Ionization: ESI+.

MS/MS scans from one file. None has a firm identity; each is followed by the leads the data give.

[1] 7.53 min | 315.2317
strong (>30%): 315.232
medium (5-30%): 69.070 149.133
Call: The ion is C21H31O2+. Confidence 0.98.
Peak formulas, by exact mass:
69.070 = C5H9+
149.133 = C11H17+
315.232 = precursor

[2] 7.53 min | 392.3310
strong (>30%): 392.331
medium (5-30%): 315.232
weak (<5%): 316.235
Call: Best ion formula, uncertain: C28H42N+. A better scan would help confirm this.

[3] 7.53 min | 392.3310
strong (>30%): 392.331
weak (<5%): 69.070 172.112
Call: Best ion formula, uncertain: C28H42N+. Confidence 0.69.
Ranked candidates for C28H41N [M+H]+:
CC(C)C(C)C=CC(C)C1CCC2C3=C(CCC21C)C1(C)CCC(=N)C=C1C=C3 (in silico) 12%
none of these 88%
Peak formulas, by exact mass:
69.070 = C5H9+
172.112 = C12H14N+
392.331 = precursor

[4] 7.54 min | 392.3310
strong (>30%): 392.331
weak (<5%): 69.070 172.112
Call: Best ion formula, uncertain: C28H42N+. Confidence 0.69.
Ranked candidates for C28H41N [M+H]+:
CC(C)C(C)C=CC(C)C1CCC2C3=C(CCC21C)C1(C)CCC(=N)C=C1C=C3 (in silico) 12%
none of these 88%
Peak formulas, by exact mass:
69.070 = C5H9+
172.112 = C12H14N+
392.331 = precursor

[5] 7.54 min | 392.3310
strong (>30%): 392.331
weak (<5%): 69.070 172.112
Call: Best ion formula, uncertain: C28H42N+. Confidence 0.69.
Ranked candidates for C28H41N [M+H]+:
CC(C)C(C)C=CC(C)C1CCC2C3=C(CCC21C)C1(C)CCC(=N)C=C1C=C3 (in silico) 12%
none of these 88%
Peak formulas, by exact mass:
69.070 = C5H9+
172.112 = C12H14N+
392.331 = precursor

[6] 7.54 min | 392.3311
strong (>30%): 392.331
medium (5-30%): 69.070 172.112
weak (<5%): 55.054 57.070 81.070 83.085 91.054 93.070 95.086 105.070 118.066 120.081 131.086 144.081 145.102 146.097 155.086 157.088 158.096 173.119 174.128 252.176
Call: Best ion formula, uncertain: C28H42N+. Confidence 0.56.
Ranked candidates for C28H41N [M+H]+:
CC(C)C(C)C=CC(C)C1CCC2C3=C(CCC21C)C1(C)CCC(=N)C=C1C=C3 (in silico) 17%
none of these 83%
Peak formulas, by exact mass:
55.054 = C4H7+
57.070 = C4H9+
69.070 = C5H9+
81.070 = C6H9+
83.085 = C6H11+
91.054 = C7H7+
93.070 = C7H9+
95.086 = C7H11+
105.070 = C8H9+
118.066 = C8H8N+
120.081 = C8H10N+
131.086 = C10H11+
144.081 = C10H10N+
145.102 = C11H13+
146.097 = C10H12N+
155.086 = C12H11+
158.096 = C11H12N+
172.112 = C12H14N+
174.128 = C12H16N+
392.331 = precursor

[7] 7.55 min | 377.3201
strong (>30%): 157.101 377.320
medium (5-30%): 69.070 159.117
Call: Best ion formula, uncertain: C28H41+. Confidence 0.79.
Ranked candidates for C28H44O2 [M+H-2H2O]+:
CC(C)C(C)C=CC(C)C1CCC2C3=CC=C4CC(O)C(O)CC4(C)C3CCC21C 5%
CC1=C(C=CC2=CCCC3(C)C2CCC3C(C)C=CC(C)C(C)C)CC(O)CC1O 5%
none of these 90%
Peak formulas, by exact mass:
69.070 = C5H9+
157.101 = C12H13+
159.117 = C12H15+
377.320 = precursor

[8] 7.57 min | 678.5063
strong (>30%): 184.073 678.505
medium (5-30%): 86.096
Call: Likely formula C36H72NO8P ([M+H]+, ion C36H73NO8P+). Class: Glycerophospholipids. Confidence 1.00.
Peak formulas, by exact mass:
86.096 = C5H12N+
184.073 = C5H15NO4P+
678.505 = precursor

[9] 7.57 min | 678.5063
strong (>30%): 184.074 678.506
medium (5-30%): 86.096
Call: Likely formula C36H72NO8P ([M+H]+, ion C36H73NO8P+). Class: Glycerophospholipids. Confidence 1.00.
Peak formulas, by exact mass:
86.096 = C5H12N+
184.074 = C5H15NO4P+
678.506 = precursor

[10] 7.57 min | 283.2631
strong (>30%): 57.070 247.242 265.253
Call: Likely formula C18H34O2 ([M+H]+, ion C18H35O2+). Confidence 0.85.
Peak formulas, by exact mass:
57.070 = C4H9+
247.242 = C18H31+ (2 H2O lost)
265.253 = C18H33O+ (H2O lost)

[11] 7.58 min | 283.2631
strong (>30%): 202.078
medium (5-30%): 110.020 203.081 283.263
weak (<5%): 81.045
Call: The ion is C18H35O2+. A better scan would help confirm this. Some main peaks are unassigned, so the spectrum may be mixed.

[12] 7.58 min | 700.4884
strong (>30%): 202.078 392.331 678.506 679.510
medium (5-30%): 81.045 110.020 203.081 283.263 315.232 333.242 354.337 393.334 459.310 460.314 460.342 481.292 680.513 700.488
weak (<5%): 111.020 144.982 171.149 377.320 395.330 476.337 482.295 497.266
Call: The ion is C36H72NNaO8P+. A better scan would help confirm this.

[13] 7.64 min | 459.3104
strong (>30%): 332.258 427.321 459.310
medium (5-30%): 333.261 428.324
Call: The ion is C28H43O5+. A better scan would help confirm this.

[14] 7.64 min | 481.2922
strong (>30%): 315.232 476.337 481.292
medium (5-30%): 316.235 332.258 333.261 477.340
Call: The ion is C28H42NaO5+. This ion alone may not settle the call.

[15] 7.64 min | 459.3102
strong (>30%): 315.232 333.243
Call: The ion is C28H43O5+. Confidence 0.97.
Peak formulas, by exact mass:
315.232 = C21H31O2+
333.243 = C21H33O3+
